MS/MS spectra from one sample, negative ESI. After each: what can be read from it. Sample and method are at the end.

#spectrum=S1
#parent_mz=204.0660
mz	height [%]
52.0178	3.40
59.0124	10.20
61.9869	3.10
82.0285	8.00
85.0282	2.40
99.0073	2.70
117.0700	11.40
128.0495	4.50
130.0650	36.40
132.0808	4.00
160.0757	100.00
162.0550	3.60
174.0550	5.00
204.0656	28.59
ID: Mass differences fit CO2 to 160.0757, C2H2O3 to 130.0650. CE 27.5.

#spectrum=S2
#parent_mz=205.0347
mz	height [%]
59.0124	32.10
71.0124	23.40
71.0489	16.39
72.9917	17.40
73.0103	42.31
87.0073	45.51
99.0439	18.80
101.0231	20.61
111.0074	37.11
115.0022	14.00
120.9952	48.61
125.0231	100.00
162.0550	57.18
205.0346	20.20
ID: Tentative composition C7H9O7-. This spectrum alone may not be enough to confirm it. CE 27.5.

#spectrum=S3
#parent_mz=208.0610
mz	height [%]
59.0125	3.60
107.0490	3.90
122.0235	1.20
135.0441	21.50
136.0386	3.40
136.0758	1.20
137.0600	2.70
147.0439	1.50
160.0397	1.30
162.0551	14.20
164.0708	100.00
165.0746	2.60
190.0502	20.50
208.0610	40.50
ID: Mass differences fit H2O to 190.0502, CO2 to 164.0708, CH2O2 to 162.0551. CE 27.5.

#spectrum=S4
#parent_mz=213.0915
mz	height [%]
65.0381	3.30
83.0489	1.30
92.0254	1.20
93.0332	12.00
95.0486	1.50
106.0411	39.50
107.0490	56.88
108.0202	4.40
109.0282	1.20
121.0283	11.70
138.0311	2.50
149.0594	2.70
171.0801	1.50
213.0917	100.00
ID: Possibly a dimer of the ion at 106.0411. Small ions: 106.0411 C5H4N3-. CE 27.5.

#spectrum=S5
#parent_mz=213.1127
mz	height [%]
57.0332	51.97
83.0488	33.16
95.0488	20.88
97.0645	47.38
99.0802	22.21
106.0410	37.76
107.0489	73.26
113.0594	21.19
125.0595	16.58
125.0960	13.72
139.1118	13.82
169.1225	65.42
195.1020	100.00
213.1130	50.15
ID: Ion C11H17O4-, likely [M-H]- of C11H18O4; structure open. CE 27.5.

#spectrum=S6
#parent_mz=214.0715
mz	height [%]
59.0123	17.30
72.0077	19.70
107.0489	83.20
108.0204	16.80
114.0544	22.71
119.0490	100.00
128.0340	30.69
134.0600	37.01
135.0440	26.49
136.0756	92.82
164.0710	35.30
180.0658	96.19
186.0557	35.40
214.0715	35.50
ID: Small ions: 108.0204 C4H2N3O-. CE 27.5.

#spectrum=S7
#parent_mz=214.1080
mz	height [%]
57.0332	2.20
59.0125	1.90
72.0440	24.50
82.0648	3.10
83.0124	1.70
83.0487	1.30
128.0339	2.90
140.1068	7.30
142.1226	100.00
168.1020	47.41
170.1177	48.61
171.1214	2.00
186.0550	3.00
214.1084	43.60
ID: Mass differences fit CO2 to 170.1177, CH2O2 to 168.1020. CE 27.5.

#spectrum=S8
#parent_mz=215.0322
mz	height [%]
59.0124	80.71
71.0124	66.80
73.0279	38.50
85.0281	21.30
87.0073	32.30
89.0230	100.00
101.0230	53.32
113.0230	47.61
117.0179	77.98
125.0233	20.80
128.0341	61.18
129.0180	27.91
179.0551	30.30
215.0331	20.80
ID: Tentative composition C5H12O7P-. This spectrum alone may not be enough to confirm it. CE 27.5.

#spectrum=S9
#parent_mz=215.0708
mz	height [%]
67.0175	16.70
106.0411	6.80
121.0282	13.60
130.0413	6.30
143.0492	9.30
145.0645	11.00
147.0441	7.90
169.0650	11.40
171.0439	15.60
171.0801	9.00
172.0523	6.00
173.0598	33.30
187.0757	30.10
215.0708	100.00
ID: Mass differences fit CO to 187.0757, C2H2O to 173.0598, CH2O2 to 169.0650. Small ions: 130.0413 C7H4N3-, 106.0411 C5H4N3-. CE 27.5.

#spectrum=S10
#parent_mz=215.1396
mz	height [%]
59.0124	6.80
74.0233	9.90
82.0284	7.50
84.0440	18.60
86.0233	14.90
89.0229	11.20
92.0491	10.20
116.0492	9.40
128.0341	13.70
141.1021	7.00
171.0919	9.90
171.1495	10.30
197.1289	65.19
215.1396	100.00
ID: Mass differences fit H2O to 197.1289, CO2 to 171.1495. CE 27.5.

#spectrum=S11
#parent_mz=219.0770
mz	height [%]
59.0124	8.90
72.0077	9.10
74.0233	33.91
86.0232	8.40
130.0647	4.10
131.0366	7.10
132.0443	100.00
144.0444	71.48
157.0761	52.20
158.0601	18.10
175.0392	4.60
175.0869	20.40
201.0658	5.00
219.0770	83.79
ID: Mass differences fit CO2 to 175.0869, C2H5NO2 to 144.0444. CE 27.5.

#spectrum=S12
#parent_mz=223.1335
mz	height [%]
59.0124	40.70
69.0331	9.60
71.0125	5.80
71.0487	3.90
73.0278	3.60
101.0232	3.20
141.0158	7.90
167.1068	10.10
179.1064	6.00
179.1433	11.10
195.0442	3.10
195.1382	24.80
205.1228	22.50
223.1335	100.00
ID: Mass differences fit H2O to 205.1228, CO to 195.1382, CO2 to 179.1433. CE 27.5.

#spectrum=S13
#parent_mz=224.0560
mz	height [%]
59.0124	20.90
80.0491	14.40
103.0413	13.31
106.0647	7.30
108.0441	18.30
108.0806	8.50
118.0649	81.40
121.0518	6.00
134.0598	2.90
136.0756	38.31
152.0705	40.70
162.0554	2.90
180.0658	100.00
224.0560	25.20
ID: Mass differences fit CO2 to 180.0658. Small ions: 121.0518 C5H5N4-. CE 27.5.

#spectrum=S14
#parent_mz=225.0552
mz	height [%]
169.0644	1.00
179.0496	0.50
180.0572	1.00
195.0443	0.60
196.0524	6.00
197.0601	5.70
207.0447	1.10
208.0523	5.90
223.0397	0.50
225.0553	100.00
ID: The ion is C14H9O3-. CE 27.5.

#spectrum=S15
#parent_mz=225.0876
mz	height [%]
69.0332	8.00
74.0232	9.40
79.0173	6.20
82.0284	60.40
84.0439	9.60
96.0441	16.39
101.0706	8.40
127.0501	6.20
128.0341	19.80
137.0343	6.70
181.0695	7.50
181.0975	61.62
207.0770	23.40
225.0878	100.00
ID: Mass differences fit H2O to 207.0770, CO2 to 181.0975. CE 27.5.

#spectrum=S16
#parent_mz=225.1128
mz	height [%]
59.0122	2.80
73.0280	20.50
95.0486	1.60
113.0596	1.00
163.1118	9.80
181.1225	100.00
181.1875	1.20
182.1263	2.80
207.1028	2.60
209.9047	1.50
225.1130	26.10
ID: Tentative composition C12H17O4-. This spectrum alone may not be enough to confirm it. CE 27.5.

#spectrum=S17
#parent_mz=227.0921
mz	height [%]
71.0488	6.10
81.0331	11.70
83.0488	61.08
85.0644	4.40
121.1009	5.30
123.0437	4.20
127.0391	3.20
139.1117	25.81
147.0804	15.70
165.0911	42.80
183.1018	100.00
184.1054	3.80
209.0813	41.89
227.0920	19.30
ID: Mass differences fit H2O to 209.0813, CO2 to 183.1018. CE 27.5.

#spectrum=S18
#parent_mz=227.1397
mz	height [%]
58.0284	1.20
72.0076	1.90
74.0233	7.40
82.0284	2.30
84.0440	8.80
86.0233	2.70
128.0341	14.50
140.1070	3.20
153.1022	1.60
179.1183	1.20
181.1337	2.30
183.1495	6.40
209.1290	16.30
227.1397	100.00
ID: Mass differences fit H2O to 209.1290, CO2 to 183.1495, CH2O2 to 181.1337. CE 27.5.

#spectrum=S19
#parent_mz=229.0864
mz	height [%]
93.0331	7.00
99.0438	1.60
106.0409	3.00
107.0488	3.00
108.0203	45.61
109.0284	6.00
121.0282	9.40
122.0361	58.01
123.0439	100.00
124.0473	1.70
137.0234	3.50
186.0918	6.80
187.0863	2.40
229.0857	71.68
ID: Small ions: 122.0361 C5H4N3O-, 108.0203 C4H2N3O-. CE 27.5.

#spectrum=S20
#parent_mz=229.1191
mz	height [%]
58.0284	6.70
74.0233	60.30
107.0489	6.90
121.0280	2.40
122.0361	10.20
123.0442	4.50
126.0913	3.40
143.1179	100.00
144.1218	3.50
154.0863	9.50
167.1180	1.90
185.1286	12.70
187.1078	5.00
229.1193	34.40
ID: Mass differences fit CO2 to 185.1286. CE 27.5.

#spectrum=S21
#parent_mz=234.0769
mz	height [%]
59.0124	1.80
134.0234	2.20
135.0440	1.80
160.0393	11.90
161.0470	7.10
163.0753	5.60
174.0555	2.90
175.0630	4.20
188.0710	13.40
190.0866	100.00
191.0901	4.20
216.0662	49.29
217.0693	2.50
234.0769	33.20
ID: Mass differences fit H2O to 216.0662, CO2 to 190.0866, CH2O2 to 188.0710. Small ions: 161.0470 C7H5N4O-. CE 27.5.

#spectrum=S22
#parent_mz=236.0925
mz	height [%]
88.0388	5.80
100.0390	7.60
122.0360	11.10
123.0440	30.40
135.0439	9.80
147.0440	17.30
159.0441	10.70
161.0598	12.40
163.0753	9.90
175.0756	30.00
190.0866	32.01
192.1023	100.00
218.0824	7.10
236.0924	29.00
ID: Tentative composition C12H14NO4-. CE 27.5.

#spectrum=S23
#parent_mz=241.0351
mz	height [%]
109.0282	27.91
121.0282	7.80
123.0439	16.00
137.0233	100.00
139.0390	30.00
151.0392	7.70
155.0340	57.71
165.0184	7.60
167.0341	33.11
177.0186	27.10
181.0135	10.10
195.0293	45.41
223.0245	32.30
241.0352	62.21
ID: Mass differences fit H2O to 223.0245, CH2O2 to 195.0293, CH2O2 + H2O to 177.0186, C2H2O3 to 167.0341. CE 27.5.

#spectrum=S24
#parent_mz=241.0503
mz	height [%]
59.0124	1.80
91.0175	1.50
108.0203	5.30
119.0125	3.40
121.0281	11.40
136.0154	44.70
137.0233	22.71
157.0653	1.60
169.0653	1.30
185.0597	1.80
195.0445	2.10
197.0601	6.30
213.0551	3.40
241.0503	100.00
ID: Ion C14H9O4-, likely [M-H]- of C14H10O4; structure open. CE 27.5.

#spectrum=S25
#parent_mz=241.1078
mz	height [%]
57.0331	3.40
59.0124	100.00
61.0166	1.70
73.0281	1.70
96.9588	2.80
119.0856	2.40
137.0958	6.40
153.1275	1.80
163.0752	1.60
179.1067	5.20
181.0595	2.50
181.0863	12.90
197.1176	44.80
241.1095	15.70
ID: Mass differences fit CO2 to 197.1176, C2H4O2 to 181.0863. CE 27.5.

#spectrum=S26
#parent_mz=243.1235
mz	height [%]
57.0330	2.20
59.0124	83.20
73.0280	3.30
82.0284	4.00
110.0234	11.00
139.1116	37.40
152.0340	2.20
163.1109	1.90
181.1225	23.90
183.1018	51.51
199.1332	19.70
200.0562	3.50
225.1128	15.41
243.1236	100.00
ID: Mass differences fit H2O to 225.1128, CO2 to 199.1332, C2H4O2 to 183.1018. CE 27.5.

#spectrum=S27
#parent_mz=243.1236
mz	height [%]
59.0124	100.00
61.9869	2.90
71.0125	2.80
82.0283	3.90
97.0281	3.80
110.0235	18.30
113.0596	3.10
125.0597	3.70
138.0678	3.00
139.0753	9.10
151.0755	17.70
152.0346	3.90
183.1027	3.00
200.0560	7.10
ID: Ion C12H19O5-, likely [M-H]- of C12H20O5; structure open. CE 27.5.

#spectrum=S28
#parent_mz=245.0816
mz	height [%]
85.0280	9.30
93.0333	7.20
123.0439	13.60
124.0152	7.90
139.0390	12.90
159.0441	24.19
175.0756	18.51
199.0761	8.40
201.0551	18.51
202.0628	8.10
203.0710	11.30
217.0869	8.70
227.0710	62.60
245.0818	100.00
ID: The ion is C14H13O4-. CE 27.5.

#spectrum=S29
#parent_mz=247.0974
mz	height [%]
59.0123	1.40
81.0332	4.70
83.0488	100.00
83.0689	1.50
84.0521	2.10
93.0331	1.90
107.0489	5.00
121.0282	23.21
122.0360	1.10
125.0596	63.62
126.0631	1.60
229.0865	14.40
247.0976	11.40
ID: Tentative composition C14H15O4-. CE 27.5.

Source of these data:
Organism listed for the study: Marchantia polymorpha
Acquired on: Q Exactive
Project: Reference metabolome of Marchantia polymorpha, several tissues, redundant spectra removed
